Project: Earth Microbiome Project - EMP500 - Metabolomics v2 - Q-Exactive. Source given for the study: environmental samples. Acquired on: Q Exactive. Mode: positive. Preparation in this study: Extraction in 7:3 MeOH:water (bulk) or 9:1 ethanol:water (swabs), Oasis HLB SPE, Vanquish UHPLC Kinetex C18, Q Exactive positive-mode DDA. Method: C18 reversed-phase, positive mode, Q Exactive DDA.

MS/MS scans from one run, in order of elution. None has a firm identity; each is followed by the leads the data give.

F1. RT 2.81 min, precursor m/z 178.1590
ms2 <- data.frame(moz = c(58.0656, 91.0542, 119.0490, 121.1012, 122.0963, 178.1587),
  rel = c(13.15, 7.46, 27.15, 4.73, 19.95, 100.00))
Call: Ion formula C12H20N+; adduct and structure open. Confidence 1.00.
Fragment ions: 58.0656 C3H8N+ loss of C9H12; 91.0542 C7H7+ loss of C5H13N; 121.1012 C9H13+ loss of C3H7N; 122.0963 C8H12N+ loss of C4H8; 178.1587 precursor

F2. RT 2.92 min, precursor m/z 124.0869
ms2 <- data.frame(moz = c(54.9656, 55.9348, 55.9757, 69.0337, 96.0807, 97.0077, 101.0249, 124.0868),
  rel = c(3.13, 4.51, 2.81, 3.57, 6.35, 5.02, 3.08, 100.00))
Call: Best ion formula, uncertain: C6H10N3+.

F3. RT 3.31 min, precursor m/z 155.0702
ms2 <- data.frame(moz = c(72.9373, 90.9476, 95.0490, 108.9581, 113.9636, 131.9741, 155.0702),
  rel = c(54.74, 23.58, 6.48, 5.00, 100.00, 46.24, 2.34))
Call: Ion formula C8H11O3+; adduct and structure open. Much of the strong signal is not assigned to this ion.

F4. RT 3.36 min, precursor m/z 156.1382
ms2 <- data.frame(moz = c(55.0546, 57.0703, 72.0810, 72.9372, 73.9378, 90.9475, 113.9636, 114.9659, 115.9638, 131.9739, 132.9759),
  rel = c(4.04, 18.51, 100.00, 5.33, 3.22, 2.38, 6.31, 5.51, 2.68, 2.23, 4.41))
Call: Ion C9H18NO+, likely [M+H]+ of C9H17NO; structure open. Confidence 0.72.
Fragment ions: 55.0546 C4H7+ loss of C5H11NO; 57.0703 C4H9+ loss of C5H9NO; 72.0810 C4H10N+ loss of C5H8O

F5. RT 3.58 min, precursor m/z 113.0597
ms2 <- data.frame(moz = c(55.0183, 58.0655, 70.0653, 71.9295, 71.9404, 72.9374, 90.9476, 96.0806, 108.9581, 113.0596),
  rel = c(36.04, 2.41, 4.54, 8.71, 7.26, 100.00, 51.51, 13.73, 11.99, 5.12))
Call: Ion formula C6H9O2+; adduct and structure open. A better scan would help confirm this. Much of the strong signal is not assigned to this ion.

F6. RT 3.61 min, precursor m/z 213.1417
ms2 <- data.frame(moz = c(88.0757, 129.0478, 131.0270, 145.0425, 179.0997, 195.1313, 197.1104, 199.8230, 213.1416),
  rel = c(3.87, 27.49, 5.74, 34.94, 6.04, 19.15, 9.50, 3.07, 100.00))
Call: Precursor loses H2O to 195.1313. No confident formula. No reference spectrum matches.

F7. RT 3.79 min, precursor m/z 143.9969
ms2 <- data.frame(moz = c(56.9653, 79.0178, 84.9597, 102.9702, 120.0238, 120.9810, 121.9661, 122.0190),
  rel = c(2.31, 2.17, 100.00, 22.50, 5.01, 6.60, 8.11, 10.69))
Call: Reads as inorganic or metal-containing ion. Confidence 0.80.

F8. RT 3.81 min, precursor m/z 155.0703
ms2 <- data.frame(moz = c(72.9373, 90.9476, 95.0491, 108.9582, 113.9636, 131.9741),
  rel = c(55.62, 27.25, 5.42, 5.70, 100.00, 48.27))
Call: Ion formula C8H11O3+; adduct and structure open. Much of the strong signal is not assigned to this ion.

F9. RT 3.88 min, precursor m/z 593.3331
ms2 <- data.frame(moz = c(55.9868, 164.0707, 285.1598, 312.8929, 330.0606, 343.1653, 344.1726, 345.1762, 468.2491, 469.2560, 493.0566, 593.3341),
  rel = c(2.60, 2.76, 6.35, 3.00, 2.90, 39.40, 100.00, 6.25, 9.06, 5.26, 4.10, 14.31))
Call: Ion C33H45N4O6+, likely [M+H]+ of C33H44N4O6; structure open. Likely class: Tetrapyrroles and derivatives. Confidence 0.74.
Fragment ions: 285.1598 C17H21N2O2+; 343.1653 C19H23N2O4+; 344.1726 C19H24N2O4+•; 468.2491 C26H34N3O5+ loss of C7H11NO; 593.3341 precursor
Possible structures for C33H44N4O6 [M+H]+ (probability): CCC1=C(C)C(Cc2[nH]c(C=C3N=C(CC4NC(=O)C(C)C4CC)C(C)=C3CCC(=O)O)c(CCC(=O)O)c2C)NC1=O (in silico) 0.16; not listed 0.84

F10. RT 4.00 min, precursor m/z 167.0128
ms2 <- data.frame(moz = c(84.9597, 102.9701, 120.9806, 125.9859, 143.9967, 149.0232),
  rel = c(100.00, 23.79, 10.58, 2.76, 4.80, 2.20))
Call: Reads as inorganic or metal-containing ion. Confidence 0.80.

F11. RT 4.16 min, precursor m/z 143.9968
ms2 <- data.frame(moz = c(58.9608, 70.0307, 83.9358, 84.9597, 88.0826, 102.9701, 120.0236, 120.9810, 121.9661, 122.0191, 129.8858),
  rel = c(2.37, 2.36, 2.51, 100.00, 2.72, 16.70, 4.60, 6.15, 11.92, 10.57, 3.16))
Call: Reads as inorganic or metal-containing ion. Confidence 0.80.

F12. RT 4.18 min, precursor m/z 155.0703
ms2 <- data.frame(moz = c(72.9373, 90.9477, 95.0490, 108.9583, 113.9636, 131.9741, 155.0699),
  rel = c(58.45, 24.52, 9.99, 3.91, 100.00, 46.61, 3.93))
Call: Ion formula C8H11O3+; adduct and structure open. Much of the strong signal is not assigned to this ion.

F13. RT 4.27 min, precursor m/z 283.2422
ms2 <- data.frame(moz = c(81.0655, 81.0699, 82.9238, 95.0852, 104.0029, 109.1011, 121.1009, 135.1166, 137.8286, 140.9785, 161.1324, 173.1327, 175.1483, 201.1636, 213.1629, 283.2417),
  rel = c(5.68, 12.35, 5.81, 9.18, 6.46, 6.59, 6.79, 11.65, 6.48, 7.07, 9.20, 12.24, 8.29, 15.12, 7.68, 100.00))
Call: Best ion formula, uncertain: C21H31+. Confidence 0.75.
Fragment ions: 81.0699 C6H9+; 95.0852 C7H11+ loss of C14H20; 109.1011 C8H13+ loss of C13H18; 121.1009 C9H13+ loss of C12H18; 135.1166 C10H15+ loss of C11H16; 161.1324 C12H17+ loss of C9H14; 173.1327 C13H17+ loss of C8H14; 175.1483 C13H19+ loss of C8H12; 201.1636 C15H21+ loss of C6H10; 213.1629 C16H21+ loss of C5H10; 283.2417 precursor

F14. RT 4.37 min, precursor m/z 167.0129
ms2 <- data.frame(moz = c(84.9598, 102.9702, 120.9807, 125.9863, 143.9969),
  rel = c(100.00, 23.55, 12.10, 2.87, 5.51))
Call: Reads as inorganic or metal-containing ion. Confidence 0.80.

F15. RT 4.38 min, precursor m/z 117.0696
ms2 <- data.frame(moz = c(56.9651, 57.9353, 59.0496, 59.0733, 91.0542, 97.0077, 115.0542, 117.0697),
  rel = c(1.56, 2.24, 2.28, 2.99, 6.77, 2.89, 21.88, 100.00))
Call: Ion formula C9H9+; adduct and structure open.

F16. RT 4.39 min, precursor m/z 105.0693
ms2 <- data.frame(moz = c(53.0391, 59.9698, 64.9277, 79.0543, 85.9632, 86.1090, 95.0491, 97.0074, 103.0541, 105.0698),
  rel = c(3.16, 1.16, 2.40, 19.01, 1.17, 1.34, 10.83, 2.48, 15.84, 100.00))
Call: Ion formula C8H9+; adduct and structure open.

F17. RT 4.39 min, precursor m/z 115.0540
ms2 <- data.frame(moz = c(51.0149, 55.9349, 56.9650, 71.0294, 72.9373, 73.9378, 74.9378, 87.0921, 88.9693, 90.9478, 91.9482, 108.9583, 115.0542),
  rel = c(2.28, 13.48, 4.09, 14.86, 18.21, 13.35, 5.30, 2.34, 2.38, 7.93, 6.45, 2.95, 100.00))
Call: Reads as inorganic or metal-containing ion. A better scan would help confirm this. Confidence 0.78.

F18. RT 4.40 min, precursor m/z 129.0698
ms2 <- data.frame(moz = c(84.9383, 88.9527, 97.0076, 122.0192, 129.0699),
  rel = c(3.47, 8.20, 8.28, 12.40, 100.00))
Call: Best ion formula, uncertain: C10H9+.

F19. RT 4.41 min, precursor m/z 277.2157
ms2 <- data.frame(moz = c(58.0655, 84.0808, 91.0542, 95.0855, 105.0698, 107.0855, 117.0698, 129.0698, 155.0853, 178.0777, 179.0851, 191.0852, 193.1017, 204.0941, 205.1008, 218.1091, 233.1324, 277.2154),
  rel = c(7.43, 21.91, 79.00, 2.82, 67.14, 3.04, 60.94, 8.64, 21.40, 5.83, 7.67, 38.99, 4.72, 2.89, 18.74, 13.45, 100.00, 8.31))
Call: By mass alone: 117.0698 C9H9+, 105.0698 C8H9+, 91.0542 C7H7+, 84.0808 C5H10N+, 58.0655 C3H8N+. No confident formula. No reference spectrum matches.

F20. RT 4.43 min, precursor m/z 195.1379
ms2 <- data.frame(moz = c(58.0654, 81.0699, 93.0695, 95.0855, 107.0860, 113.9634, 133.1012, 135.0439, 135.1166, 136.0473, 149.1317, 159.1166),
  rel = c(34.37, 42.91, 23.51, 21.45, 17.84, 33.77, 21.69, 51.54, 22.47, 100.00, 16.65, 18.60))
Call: Ion formula C12H19O2+; adduct and structure open.

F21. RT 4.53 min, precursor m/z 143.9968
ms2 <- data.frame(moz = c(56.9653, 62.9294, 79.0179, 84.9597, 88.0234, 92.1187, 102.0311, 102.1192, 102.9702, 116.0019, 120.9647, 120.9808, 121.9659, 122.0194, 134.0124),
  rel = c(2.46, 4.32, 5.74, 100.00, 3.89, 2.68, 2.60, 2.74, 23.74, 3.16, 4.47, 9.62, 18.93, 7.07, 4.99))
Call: Reads as inorganic or metal-containing ion. Confidence 0.80.

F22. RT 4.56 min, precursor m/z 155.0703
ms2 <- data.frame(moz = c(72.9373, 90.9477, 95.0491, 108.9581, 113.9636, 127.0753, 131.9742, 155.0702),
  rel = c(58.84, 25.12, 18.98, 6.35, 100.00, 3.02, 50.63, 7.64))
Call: Ion formula C8H11O3+; adduct and structure open. Much of the strong signal is not assigned to this ion.

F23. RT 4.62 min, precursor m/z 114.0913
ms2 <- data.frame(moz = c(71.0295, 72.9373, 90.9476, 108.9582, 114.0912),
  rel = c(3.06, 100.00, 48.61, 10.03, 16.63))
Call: Best ion formula, uncertain: C6H12NO+. Much of the strong signal is not assigned to this ion.

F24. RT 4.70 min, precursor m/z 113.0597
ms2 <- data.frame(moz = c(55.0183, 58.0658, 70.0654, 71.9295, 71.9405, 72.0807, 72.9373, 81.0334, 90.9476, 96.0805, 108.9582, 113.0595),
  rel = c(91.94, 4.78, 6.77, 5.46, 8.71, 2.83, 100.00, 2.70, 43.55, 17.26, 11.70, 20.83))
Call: Ion formula C6H9O2+; adduct and structure open. A better scan would help confirm this. Much of the strong signal is not assigned to this ion.

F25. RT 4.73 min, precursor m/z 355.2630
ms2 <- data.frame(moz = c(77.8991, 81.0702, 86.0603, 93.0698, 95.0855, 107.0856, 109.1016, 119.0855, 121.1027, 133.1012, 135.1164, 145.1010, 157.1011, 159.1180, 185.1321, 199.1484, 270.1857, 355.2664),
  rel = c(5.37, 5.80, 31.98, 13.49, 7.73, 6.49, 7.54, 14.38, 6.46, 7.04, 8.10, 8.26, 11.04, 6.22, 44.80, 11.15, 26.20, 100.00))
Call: By mass alone: 157.1011 C12H13+, 145.1010 C11H13+, 135.1164 C10H15+, 133.1012 C10H13+, 119.0855 C9H11+, 109.1016 C8H13+, 107.0856 C8H11+, 95.0855 C7H11+, 93.0698 C7H9+, 86.0603 C4H8NO+, 81.0702 C6H9+. No confident formula. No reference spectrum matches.
